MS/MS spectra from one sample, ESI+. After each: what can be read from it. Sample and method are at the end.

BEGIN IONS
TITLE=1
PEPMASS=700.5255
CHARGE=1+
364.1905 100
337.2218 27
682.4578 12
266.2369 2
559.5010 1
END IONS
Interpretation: Tentative composition C39H75NO7P+. A better scan would help confirm this. Eluted at 20.4 min.

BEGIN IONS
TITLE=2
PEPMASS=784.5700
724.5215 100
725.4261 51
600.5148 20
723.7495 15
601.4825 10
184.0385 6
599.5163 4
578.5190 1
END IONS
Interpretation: Tentative composition C42H82NNaO8P+. What was isolated is the M+2 isotope of that ion. Eluted at 20.5 min.

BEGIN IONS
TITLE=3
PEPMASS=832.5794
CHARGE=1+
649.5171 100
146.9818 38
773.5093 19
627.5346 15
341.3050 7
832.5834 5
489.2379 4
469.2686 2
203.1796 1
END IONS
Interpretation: Tentatively the lipid PC 38:4 (C46H84NO8P, [M+Na]+). Estimated probability 0.50. Eluted at 20.6 min.
Peak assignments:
  m/z 146.9818 C2H5NaO4P+
  m/z 341.3050 C21H41O3+
  m/z 489.2379 C25H39NaO6P+
  m/z 627.5346 C41H71O4+
  m/z 773.5093 C43H75NaO8P+ (loss of C3H9N)
  m/z 832.5834 C46H84NNaO8P+ (precursor)

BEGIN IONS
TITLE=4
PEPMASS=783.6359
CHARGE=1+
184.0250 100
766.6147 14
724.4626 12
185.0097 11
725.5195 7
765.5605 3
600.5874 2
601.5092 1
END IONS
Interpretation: Tentative composition C45H88N2O6P+. A better scan would help confirm this. Eluted at 20.7 min.

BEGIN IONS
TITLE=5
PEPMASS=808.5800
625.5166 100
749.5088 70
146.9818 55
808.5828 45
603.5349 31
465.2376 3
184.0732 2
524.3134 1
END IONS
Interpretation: Tentative composition C44H84NNaO8P+. Class: Glycerophospholipids. Estimated probability 0.64. Eluted at 20.8 min.
Peak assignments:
  m/z 146.9818 C2H5NaO4P+
  m/z 603.5349 C39H71O4+
  m/z 749.5088 C41H75NaO8P+ (loss of C3H9N)
  m/z 808.5828 C44H84NNaO8P+ (precursor)

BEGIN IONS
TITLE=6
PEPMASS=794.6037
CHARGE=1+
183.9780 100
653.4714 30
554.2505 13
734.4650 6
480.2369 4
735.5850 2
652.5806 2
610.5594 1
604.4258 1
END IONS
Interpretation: Tentative composition C46H85NO7P+. A better scan would help confirm this. Eluted at 21.0 min.

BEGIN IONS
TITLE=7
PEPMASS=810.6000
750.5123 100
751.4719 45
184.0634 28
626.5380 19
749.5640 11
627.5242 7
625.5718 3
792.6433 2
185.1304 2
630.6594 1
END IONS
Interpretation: Tentative composition C46H85NO8P+. A better scan would help confirm this. Eluted at 21.0 min.

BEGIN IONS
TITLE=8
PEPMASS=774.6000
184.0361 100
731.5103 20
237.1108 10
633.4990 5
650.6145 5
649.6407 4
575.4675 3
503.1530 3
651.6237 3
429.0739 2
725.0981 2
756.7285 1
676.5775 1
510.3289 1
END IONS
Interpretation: Tentative composition C43H85NO8P+. A better scan would help confirm this. Estimated probability 0.77. Eluted at 21.1 min.
Peak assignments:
  m/z 184.0361 C4H11NO5P+

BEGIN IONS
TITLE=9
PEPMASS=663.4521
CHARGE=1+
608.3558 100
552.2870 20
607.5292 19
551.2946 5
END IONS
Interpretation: The ion is C42H64O4P+. A better scan would help confirm this. Much of the strong signal is not assigned to this ion. Eluted at 21.2 min.

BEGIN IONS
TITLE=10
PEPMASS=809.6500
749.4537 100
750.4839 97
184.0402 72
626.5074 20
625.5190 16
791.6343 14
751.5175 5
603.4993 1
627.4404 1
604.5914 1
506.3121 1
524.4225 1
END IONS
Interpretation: Tentative composition C47H90N2O6P+. A better scan would help confirm this. Much of the strong signal is not assigned to this ion. Eluted at 21.2 min.

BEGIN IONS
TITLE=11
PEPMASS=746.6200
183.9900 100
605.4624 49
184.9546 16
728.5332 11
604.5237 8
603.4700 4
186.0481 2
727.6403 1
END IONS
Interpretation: Tentative composition C42H86N2O6P+. What was isolated is the M+1 isotope of that ion. Eluted at 21.3 min.

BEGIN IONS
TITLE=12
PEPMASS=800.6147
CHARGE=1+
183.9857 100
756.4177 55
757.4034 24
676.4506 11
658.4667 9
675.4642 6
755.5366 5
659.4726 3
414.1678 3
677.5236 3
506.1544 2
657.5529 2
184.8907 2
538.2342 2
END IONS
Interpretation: The ion is C45H87NO8P+. A better scan would help confirm this. Much of the strong signal is not assigned to this ion. Eluted at 21.4 min.

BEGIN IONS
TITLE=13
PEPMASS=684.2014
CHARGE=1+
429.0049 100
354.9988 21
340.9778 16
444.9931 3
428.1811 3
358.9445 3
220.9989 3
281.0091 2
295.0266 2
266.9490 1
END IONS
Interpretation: Reads as siloxane background ion. A better scan would help confirm this. Estimated probability 0.93. Eluted at 21.5 min.

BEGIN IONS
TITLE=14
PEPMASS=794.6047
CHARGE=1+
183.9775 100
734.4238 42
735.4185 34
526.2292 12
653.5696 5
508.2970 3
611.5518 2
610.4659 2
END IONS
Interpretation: Tentative composition C46H85NO7P+. A better scan would help confirm this. Estimated probability 0.84. Eluted at 21.5 min.

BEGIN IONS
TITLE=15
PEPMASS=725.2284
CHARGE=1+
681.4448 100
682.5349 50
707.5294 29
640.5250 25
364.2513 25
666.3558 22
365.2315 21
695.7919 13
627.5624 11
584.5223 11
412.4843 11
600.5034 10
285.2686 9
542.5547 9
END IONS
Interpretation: Tentative composition C33H41O18+. A better scan would help confirm this. Much of the strong signal is not assigned to this ion. Eluted at 21.6 min.

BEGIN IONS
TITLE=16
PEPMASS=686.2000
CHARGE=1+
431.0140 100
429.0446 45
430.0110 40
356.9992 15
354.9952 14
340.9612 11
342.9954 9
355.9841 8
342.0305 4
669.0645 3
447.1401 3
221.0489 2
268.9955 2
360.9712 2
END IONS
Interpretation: Reads as siloxane background ion. A better scan would help confirm this. Estimated probability 0.93. Eluted at 21.7 min.

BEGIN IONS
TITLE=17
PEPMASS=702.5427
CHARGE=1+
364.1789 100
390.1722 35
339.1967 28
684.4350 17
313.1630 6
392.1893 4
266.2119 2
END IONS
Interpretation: Tentative composition C39H77NO7P+. A better scan would help confirm this. Estimated probability 0.82. Eluted at 21.7 min.
Peak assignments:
  m/z 339.1967 C22H27O3+
  m/z 364.1789 C20H29O4P+•

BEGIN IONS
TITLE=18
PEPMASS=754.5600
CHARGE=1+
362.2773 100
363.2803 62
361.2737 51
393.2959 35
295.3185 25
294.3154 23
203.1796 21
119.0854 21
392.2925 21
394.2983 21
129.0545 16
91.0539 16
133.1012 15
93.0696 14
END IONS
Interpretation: Low-mass fragments fit 133.1012 C10H13+, 129.0545 C6H9O3+, 119.0854 C9H11+, 93.0696 C7H9+, 91.0539 C7H7+. Eluted at 21.8 min.

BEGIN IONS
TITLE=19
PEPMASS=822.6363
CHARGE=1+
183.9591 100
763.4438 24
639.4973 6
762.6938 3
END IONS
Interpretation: Tentative composition C48H89NO7P+. A better scan would help confirm this. Much of the strong signal is not assigned to this ion. Eluted at 21.9 min.

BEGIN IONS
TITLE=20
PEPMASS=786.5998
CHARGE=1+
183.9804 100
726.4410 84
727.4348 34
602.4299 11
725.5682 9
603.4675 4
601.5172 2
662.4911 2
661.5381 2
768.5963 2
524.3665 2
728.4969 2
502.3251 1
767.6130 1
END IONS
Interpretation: Tentative composition C44H85NO8P+. A better scan would help confirm this. Much of the strong signal is not assigned to this ion. Eluted at 21.9 min.

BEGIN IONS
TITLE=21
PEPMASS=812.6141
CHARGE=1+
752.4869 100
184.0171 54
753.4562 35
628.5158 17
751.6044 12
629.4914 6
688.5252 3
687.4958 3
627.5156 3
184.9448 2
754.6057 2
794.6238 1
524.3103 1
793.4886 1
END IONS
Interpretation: Tentative composition C46H87NO8P+. A better scan would help confirm this. Much of the strong signal is not assigned to this ion. Eluted at 21.9 min.

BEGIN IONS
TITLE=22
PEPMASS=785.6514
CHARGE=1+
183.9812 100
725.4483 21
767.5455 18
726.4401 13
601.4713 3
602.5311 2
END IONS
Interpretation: Tentative composition C45H90N2O6P+. A better scan would help confirm this. Eluted at 22.0 min.

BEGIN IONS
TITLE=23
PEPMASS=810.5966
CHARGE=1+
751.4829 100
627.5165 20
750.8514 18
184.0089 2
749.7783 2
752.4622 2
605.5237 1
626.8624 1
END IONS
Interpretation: The ion is C44H86NNaO8P+. A better scan would help confirm this. Much of the strong signal is not assigned to this ion. Eluted at 22.0 min.

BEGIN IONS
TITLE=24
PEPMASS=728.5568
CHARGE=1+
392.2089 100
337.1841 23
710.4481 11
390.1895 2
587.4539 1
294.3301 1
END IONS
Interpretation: Tentative composition C41H79NO7P+. A better scan would help confirm this. Eluted at 22.0 min.

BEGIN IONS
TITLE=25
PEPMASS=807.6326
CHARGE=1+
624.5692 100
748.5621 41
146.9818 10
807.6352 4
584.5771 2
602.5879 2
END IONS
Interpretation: Tentatively the lipid SM 40:2;O2 (C45H89N2O6P, [M+Na]+). Estimated probability 0.51. Eluted at 22.2 min.
Peak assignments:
  m/z 146.9818 C2H5NaO4P+
  m/z 748.5621 C42H80NNaO6P+ (loss of C3H9N)
  m/z 807.6352 C45H89N2NaO6P+ (precursor)

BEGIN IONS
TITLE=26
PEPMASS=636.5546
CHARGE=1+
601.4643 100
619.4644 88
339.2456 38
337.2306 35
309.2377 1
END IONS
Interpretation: The ion is C39H74NO5+. A better scan would help confirm this. Much of the strong signal is not assigned to this ion. Eluted at 22.4 min.

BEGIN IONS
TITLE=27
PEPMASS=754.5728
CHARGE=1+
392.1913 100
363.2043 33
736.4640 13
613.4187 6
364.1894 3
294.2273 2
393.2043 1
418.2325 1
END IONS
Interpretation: The ion is C43H81NO7P+. A better scan would help confirm this. Eluted at 22.4 min.

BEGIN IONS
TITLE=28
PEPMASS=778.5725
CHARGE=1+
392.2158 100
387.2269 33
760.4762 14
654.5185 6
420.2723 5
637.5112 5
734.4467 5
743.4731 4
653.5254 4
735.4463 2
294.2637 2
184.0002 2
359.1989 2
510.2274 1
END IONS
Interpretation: The ion is C45H81NO7P+. A better scan would help confirm this. Eluted at 22.4 min.

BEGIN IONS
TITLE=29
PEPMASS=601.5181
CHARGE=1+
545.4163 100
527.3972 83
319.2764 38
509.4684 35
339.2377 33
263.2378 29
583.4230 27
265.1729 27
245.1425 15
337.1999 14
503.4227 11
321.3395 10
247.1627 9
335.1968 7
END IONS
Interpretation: Tentative composition C39H69O4+. A better scan would help confirm this. Much of the strong signal is not assigned to this ion. Eluted at 22.4 min.

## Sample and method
Species: Homo sapiens
Instrument: LTQ Velos ETD
Sample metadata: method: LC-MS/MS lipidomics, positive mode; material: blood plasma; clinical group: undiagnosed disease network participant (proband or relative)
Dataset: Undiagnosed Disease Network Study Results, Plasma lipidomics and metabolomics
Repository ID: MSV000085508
